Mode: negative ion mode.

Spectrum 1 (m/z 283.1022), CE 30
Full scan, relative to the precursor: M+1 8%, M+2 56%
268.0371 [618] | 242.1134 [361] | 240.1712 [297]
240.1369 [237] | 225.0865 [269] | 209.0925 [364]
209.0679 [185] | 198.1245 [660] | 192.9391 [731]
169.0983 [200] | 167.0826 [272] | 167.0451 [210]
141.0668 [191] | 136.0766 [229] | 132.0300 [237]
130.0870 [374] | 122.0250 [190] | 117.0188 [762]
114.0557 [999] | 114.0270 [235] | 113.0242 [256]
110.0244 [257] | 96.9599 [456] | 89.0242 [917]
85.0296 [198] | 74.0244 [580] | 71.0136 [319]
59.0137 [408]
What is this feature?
Tentative composition C10H19O9-. Another ion of the same compound would help confirm this. Elutes at 31 s.

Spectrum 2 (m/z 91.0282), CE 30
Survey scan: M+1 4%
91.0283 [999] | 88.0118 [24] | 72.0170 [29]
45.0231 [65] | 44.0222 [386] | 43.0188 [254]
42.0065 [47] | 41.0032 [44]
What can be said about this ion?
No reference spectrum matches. No formula scored well. Small ions: 43.0188 C2H3O-. Elutes at 32 s.

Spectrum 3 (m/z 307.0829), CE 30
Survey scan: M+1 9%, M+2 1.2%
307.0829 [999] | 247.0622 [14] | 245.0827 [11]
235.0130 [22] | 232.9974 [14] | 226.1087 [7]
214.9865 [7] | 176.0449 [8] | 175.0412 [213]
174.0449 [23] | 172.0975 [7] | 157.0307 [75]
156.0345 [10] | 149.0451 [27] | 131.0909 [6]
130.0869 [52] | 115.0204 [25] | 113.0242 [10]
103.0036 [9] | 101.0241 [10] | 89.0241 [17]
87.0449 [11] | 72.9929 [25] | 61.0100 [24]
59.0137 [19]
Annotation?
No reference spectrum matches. No formula scored well. Losses from the precursor: C5H8O4 to 175.0412. Small ions: 149.0451 C5H9O5-, 130.0869 C6H12NO2-, 89.0241 C3H5O3-, 72.9929 C2HO3-, 59.0137 C2H3O2-. Elutes at 32 s.

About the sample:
Organism: Medicago sativa (alfalfa silage)
Instrument: Thermo Orbitrap Exploris 120
Study design: Alfalfa silage was prepared with or without a Lactiplantibacillus plantarum BX62 inoculant and analysed by untargeted metabolomics. The study asks whether inoculation changes silage flavonoid content, which is linked to higher milk fat in goats fed the silage.
Method: negative mode
Material: alfalfa silage
Treatment: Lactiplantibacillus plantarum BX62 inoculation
Sample: factor: BX62 inoculation; sample source: BX62 Silage
Title: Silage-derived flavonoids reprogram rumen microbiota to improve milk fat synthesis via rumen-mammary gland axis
